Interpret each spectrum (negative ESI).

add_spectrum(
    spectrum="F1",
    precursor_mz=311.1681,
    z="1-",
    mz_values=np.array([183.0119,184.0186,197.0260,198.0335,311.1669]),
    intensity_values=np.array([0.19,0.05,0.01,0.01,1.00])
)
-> Best ion formula, uncertain: C17H27O3S-. This spectrum alone may not be enough to confirm it.

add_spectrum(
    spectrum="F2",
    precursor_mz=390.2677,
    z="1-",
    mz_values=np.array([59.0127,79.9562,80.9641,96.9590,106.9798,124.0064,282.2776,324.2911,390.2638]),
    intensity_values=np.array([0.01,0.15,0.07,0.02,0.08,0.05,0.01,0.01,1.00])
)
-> Tentatively Tau-C18:0, CCCCCCCCCCCCCCCCCC(=O)NCCS(=O)(=O)O or a related isomer (C20H41NO4S, [M-H]-). Likely class: Fatty Acyls. Estimated probability 0.60.
Fragment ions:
  59.0127 C2H3O2-
  80.9641 HO3S-
  96.9590 HO4S-
  106.9798 C2H3O3S-
  124.0064 C2H6NO3S-
  282.2776 C18H36NO-
  390.2638 C20H40NO4S- precursor
Ranked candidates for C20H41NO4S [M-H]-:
  Tau-C18:0, CCCCCCCCCCCCCCCCCC(=O)NCCS(=O)(=O)O 0.60
  none of these 0.40

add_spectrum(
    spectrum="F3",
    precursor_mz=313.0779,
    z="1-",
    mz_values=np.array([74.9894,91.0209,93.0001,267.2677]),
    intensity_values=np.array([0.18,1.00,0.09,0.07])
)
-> Ranked ion formulas (unconfirmed): C14H18ClN2O2S- (score 0.15, explains 50%).

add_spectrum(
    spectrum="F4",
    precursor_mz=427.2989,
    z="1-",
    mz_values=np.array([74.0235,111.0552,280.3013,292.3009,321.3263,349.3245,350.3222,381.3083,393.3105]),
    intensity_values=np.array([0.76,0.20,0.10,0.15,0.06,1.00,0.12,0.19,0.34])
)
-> By mass alone: 111.0552 C5H7N2O-, 74.0235 C2H4NO2-. Possible markers: 74.0235 (glycinate).

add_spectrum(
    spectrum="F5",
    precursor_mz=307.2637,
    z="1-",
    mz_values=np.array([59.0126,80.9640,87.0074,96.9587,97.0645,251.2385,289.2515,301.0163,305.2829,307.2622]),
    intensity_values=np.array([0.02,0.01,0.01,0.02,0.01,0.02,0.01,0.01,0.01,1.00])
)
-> The ion is C20H35O2-.

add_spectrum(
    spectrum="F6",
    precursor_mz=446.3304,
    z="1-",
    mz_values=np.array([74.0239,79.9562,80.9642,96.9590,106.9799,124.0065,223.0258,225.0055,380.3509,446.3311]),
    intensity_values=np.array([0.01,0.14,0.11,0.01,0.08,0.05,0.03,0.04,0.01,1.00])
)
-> Ranked ion formulas (unconfirmed): C24H48NO4S- (score 0.89, explains 96%). The first would be C24H49NO4S as [M-H]-. If C24H48NO4S-: main product ions: 380.3509 C24H46NO2-, 124.0065 C2H6NO3S-, 106.9799 C2H3O3S-, 96.9590 HO4S-, 80.9642 HO3S-, 74.0239 C2H4NO2-.

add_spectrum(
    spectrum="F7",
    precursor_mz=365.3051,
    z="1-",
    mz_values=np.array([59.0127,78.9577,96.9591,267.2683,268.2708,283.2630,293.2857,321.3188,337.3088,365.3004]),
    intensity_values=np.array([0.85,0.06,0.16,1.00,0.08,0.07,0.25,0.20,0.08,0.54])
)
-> Ranked ion formulas (unconfirmed): C23H41O3- (score 0.74, explains 45%). The first would be C23H42O3 as [M-H]-. If C23H41O3-: main product ions: 337.3088 C22H41O2-, 283.2630 C18H35O2-, 267.2683 C18H35O-, 59.0127 C2H3O2-.

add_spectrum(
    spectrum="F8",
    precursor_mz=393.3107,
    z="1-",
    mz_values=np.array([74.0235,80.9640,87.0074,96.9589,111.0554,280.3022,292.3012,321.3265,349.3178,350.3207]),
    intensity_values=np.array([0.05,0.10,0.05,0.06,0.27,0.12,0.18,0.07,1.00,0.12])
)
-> Losses from the precursor: CO2 to 349.3178. By mass alone: 111.0554 C5H7N2O-, 87.0074 C3H3O3-.

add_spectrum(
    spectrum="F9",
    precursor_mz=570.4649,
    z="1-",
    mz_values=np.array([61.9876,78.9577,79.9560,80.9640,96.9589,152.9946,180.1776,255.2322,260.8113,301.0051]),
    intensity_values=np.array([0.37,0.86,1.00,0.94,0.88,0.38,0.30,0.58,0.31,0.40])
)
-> The ion is C34H65ClNO3-. This ion alone may not settle the call. Some main peaks are unassigned, so the spectrum may be mixed.

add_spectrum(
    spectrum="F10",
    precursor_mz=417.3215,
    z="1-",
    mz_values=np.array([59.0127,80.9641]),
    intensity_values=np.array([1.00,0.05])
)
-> Ion C23H45O6-, likely [M-H]- of C23H46O6; structure open. Estimated probability 0.76.
Fragment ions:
  59.0127 C2H3O2-

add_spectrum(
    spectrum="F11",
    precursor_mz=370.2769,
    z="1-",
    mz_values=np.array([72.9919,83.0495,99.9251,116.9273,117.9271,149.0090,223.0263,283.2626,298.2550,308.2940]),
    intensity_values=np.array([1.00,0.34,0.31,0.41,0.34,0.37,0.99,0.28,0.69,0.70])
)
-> By mass alone: 83.0495 C5H7O-, 72.9919 C2HO3-.

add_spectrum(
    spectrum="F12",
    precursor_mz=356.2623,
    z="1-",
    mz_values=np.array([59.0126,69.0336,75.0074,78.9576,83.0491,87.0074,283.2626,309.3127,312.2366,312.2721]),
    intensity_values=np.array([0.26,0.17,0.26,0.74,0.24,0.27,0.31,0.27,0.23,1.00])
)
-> Ion C20H38NO2S-, likely [M-H]- of C20H39NO2S; structure open. Estimated probability 0.86.
Fragment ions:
  59.0126 C2H3O2-
  69.0336 C4H5O-
  83.0491 C5H7O-
  283.2626 C18H35O2- (C2H3NS lost)
  312.2721 C19H38NS- (CO2 lost)
Ranked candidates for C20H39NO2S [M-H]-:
  CCCCCCCCCCCCCCCCC1NC(C(=O)O)CS1 (in silico) 0.10
  CCCCCCCCC=CCCCCCCCNC(CS)C(=O)O (in silico) 0.03
  none of these 0.87

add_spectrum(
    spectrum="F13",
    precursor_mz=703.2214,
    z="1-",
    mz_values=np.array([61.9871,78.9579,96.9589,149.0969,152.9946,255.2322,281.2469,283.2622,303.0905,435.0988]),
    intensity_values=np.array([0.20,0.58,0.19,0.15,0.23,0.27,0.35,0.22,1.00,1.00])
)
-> No annotation.

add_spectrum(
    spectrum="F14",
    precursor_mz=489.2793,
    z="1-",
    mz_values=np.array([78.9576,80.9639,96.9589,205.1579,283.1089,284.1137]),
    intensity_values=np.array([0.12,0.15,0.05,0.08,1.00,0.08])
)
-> Ranked ion formulas (unconfirmed): C27H41N2O4S- (score 0.20, explains 70%).

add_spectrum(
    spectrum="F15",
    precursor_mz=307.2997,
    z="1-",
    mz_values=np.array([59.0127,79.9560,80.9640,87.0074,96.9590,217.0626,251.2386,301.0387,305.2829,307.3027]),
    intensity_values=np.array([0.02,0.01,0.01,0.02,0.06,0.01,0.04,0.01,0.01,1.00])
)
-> By mass alone: 87.0074 C3H3O3-, 59.0127 C2H3O2-.

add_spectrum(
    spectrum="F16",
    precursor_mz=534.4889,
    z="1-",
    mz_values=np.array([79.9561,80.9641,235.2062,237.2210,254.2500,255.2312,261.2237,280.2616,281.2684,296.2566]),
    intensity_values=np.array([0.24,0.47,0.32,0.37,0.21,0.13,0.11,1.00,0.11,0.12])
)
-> Best ion formula, uncertain: C34H64NO3-. This ion alone may not settle the call. Estimated probability 0.86.
Fragment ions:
  237.2210 C16H29O-
  255.2312 C16H31O2-
  280.2616 C18H34NO-
  296.2566 C18H34NO2-

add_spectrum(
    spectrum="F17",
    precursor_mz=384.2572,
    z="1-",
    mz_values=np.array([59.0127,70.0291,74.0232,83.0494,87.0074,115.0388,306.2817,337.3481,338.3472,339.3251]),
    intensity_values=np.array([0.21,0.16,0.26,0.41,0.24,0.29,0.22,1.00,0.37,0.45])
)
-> By mass alone: 115.0388 C5H7O3-, 87.0074 C3H3O3-, 83.0494 C5H7O-, 70.0291 C3H4NO-, 59.0127 C2H3O2-.

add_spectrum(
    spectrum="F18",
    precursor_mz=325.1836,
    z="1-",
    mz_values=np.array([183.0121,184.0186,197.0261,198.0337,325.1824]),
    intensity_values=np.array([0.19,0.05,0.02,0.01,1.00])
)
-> The ion is C18H29O3S-.

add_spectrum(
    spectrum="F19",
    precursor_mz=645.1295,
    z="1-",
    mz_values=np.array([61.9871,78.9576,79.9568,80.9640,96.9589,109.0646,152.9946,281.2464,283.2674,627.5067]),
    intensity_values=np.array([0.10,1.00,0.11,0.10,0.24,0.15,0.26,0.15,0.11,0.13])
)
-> No annotation.

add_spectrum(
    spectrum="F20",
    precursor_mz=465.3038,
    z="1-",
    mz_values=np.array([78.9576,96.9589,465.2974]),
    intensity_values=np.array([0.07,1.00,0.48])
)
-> Tentatively cholesterol sulfate, CC(C)CCCC(C)C1CCC2C3CC=C4CC(OS(=O)(=O)O)CCC4(C)C3CCC12C (C27H46O4S, [M-H]-). Likely class: Steroids and steroid derivatives. Estimated probability 0.51.
Fragment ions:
  96.9589 HO4S-
  465.2974 C27H45O4S- precursor
Ranked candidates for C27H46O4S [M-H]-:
  cholesterol sulfate, CC(C)CCCC(C)C1CCC2C3CC=C4CC(OS(=O)(=O)O)CCC4(C)C3CCC12C 0.51
  none of these 0.49

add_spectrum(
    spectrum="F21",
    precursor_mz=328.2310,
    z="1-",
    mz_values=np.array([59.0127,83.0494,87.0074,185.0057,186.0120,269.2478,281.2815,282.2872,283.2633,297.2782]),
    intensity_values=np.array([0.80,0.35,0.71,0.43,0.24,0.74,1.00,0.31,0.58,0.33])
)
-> Best ion formula, uncertain: C18H34NO2S-.

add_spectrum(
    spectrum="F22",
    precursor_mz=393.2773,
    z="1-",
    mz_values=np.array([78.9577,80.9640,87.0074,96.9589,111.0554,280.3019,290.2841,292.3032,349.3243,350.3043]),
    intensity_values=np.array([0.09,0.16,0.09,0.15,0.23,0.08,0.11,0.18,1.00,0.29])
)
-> By mass alone: 111.0554 C5H7N2O-, 87.0074 C3H3O3-.

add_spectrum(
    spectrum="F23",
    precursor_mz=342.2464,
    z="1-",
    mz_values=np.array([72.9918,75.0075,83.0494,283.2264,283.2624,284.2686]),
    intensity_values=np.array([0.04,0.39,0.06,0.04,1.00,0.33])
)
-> By mass alone: 83.0494 C5H7O-, 75.0075 C2H3O3-.

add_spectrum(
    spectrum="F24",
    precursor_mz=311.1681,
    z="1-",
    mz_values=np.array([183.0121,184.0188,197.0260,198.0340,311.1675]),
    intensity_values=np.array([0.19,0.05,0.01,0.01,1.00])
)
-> Best ion formula, uncertain: C17H27O3S-. This spectrum alone may not be enough to confirm it.

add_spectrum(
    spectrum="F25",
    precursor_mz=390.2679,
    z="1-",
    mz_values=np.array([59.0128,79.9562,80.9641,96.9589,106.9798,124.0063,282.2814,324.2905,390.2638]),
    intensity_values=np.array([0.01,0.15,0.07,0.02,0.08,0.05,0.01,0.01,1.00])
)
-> Tentatively Tau-C18:0, CCCCCCCCCCCCCCCCCC(=O)NCCS(=O)(=O)O or a related isomer (C20H41NO4S, [M-H]-). Likely class: Fatty Acyls. Estimated probability 0.60.
Fragment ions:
  59.0128 C2H3O2-
  80.9641 HO3S-
  96.9589 HO4S-
  106.9798 C2H3O3S-
  124.0063 C2H6NO3S-
  390.2638 C20H40NO4S- precursor
Ranked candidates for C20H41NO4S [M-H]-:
  Tau-C18:0, CCCCCCCCCCCCCCCCCC(=O)NCCS(=O)(=O)O 0.60
  none of these 0.40

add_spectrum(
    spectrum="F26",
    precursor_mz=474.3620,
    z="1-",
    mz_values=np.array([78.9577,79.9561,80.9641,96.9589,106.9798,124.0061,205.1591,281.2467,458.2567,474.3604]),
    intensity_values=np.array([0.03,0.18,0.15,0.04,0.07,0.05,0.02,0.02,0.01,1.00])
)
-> Tentatively N-tetracosanoyl-taurine, CCCCCCCCCCCCCCCCCCCCCCCC(=O)NCCS(=O)(=O)O or a related isomer (C26H53NO4S, [M-H]-). Likely class: Fatty Acyls. Estimated probability 0.63.
Fragment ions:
  80.9641 HO3S-
  96.9589 HO4S-
  106.9798 C2H3O3S-
  124.0061 C2H6NO3S-
  205.1591 C14H21O-
  281.2467 C18H33O2-
  474.3604 C26H52NO4S- precursor
Ranked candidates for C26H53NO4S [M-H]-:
  N-tetracosanoyl-taurine, CCCCCCCCCCCCCCCCCCCCCCCC(=O)NCCS(=O)(=O)O 0.63
  none of these 0.37

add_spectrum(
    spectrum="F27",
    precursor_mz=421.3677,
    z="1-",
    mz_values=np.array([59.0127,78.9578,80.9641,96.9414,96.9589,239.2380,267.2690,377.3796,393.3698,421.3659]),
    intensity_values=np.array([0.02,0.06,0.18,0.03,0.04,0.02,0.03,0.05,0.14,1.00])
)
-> The ion is C27H49O3-.

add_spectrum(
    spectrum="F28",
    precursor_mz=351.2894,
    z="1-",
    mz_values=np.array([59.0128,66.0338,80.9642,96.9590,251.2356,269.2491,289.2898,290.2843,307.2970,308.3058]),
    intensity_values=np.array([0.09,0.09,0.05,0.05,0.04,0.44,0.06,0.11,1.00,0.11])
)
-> Ion C22H39O3-, likely [M-H]- of C22H40O3; structure open. Estimated probability 0.86.
Fragment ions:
  59.0128 C2H3O2-
  251.2356 C17H31O-
  307.2970 C21H39O- (CO2 lost)
Ranked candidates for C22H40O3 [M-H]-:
  5-hexadecyl-5-hydroxy-3,4-dimethylfuran-2-one, CCCCCCCCCCCCCCCCC1(O)OC(=O)C(C)=C1C 0.18
  none of these 0.82

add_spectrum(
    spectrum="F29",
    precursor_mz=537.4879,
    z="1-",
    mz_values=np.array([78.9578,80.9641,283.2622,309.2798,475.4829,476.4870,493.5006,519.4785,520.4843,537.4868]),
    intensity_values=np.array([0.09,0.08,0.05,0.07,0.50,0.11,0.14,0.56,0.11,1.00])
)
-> Ion C34H65O4-, likely [M-H]- of C34H66O4; structure open.

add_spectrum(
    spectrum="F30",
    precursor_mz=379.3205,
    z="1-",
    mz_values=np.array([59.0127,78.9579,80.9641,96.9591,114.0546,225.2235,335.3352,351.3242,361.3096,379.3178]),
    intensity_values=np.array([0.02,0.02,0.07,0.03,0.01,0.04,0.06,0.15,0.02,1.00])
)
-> The ion is C24H43O3-.

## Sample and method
Organism listed for the study: Rattus norvegicus
Mass spectrometer: Thermo Q Exactive HF-X Orbitrap
Run details: method: negative ion mode, reversed phase HSS T3; chromatography: Reversed phase; ACQUITY UPLC HSS T3 (100 x 2.1mm,1.8um); material: Rat H9C2 cell line
Data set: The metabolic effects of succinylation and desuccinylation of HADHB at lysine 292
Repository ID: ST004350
